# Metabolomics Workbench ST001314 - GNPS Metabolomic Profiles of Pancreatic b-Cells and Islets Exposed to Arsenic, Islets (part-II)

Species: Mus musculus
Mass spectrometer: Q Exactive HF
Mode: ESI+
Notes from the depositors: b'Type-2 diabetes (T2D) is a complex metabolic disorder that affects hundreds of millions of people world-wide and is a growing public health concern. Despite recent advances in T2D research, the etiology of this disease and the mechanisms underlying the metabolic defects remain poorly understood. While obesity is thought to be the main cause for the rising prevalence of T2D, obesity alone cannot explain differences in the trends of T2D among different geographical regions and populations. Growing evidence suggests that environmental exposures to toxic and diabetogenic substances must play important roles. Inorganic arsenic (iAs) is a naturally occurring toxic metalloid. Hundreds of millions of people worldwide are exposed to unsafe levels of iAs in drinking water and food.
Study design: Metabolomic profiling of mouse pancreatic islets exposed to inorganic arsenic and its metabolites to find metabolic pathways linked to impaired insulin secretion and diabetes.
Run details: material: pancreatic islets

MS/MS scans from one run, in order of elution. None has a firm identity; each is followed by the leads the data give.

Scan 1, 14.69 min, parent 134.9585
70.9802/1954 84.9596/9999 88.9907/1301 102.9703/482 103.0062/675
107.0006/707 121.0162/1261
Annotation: Likely inorganic or metal-containing ion.

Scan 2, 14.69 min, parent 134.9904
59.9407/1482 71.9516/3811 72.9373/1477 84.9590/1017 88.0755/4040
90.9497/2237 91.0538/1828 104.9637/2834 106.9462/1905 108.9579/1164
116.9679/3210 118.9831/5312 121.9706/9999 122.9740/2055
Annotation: Likely inorganic or metal-containing ion.

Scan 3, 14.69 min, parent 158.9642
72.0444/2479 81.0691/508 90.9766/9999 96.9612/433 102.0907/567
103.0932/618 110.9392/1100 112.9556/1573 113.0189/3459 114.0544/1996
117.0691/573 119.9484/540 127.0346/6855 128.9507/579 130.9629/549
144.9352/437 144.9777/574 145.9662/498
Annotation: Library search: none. Formula: undetermined.

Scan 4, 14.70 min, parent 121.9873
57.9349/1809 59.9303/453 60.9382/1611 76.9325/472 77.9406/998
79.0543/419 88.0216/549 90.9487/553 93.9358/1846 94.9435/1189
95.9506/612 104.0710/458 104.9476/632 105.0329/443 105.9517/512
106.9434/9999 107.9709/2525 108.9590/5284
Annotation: Likely inorganic or metal-containing ion.

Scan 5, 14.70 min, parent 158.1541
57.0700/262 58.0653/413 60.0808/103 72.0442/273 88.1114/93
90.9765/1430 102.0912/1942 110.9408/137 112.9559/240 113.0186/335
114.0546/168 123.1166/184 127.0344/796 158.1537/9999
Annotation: Best ion formula, uncertain: C9H20NO+.
Annotated peaks: m/z 57.0700 C4H9+; m/z 58.0653 C3H8N+; m/z 60.0808 C3H10N+ (C6H10O lost); m/z 72.0442 C3H6NO+ (C6H14 lost); m/z 88.1114 C5H14N+ (C4H6O lost); m/z 102.0912 C5H12NO+ (C4H8 lost); m/z 123.1166 C9H15+ (H2O + NH3 lost); m/z 158.1537 C9H20NO+ precursor

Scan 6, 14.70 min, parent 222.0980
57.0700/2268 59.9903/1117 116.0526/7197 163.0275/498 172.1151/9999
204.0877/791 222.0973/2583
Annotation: Tentatively hydroxy N,N-dibutylcarbamodithioate, CCCCN(CCCC)C(=S)SO (C9H19NOS2, [M+H]+).
Annotated peaks: m/z 57.0700 C4H9+; m/z 59.9903 CH2NS+; m/z 116.0526 C5H10NS+; m/z 172.1151 C9H18NS+ (H2OS lost); m/z 204.0877 C9H18NS2+ (H2O lost); m/z 222.0973 C9H20NOS2+ precursor
Candidates for C9H19NOS2 [M+H]+, with the chance of each: hydroxy N,N-dibutylcarbamodithioate, CCCCN(CCCC)C(=S)SO 59%; not listed 41%

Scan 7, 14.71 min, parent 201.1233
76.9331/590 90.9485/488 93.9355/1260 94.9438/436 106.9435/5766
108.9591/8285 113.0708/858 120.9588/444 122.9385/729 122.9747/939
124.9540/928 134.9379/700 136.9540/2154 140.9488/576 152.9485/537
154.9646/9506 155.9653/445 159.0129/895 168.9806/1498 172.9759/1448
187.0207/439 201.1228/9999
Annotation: Likely inorganic or metal-containing ion.

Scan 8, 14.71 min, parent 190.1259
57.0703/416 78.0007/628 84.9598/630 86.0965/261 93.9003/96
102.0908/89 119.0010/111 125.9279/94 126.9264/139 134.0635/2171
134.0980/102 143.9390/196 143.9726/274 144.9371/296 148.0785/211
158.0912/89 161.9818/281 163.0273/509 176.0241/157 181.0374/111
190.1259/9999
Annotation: Best ion formula, uncertain: C9H20NOS+.
Annotated peaks: m/z 57.0703 C4H9+; m/z 78.0007 CH4NOS+; m/z 86.0965 C5H12N+; m/z 102.0908 C5H12NO+ (C4H8S lost); m/z 134.0635 C5H12NOS+ (C4H8 lost); m/z 148.0785 C6H14NOS+ (C3H6 lost); m/z 190.1259 C9H20NOS+ precursor

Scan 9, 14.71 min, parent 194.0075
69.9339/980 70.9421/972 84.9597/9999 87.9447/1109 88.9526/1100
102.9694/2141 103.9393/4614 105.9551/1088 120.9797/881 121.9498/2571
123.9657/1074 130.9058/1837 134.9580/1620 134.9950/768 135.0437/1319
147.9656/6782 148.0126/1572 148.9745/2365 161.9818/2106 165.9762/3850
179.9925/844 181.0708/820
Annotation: Likely inorganic or metal-containing ion.

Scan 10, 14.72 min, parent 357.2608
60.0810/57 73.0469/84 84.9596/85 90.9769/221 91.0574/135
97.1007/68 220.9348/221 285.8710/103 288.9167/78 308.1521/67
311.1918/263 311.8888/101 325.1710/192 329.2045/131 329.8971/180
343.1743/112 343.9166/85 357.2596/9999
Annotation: The ion is C18H38NaO5+. Another ion of the same compound would help confirm this.

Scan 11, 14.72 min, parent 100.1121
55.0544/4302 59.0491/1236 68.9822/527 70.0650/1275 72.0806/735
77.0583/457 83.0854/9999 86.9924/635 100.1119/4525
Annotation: Tentatively Cyclohexylamine, NC1CCCCC1 (C6H13N, [M+H]+).
Annotated peaks: m/z 55.0544 C4H7+ (C2H7N lost); m/z 70.0650 C4H8N+ (C2H6 lost); m/z 72.0806 C4H10N+ (C2H4 lost); m/z 83.0854 C6H11+ (NH3 lost); m/z 100.1119 C6H14N+ precursor
Candidates for C6H13N [M+H]+, with the chance of each: Cyclohexylamine, NC1CCCCC1 60%; not listed 40%

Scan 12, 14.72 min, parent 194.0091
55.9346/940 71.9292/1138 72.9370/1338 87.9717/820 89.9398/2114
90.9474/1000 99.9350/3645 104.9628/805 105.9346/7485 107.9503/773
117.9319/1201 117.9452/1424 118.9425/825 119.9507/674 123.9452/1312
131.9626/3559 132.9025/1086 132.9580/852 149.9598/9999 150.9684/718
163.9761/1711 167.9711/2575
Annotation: Likely inorganic or metal-containing ion.

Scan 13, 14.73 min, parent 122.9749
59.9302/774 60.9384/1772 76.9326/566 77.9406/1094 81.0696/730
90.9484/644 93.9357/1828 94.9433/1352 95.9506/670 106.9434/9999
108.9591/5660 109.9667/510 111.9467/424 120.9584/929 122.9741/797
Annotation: Likely inorganic or metal-containing ion.

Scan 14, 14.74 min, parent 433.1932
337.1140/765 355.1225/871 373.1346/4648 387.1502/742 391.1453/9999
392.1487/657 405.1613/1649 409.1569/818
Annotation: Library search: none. Formula: undetermined. Losses from the precursor: C2H4 to 405.1613, C3H6 to 391.1453.

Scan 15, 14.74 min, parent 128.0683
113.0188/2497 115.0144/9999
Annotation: The ion is C4H11NNaO2+. Another ion of the same compound would help confirm this. Much of the strong signal is not assigned to this ion.
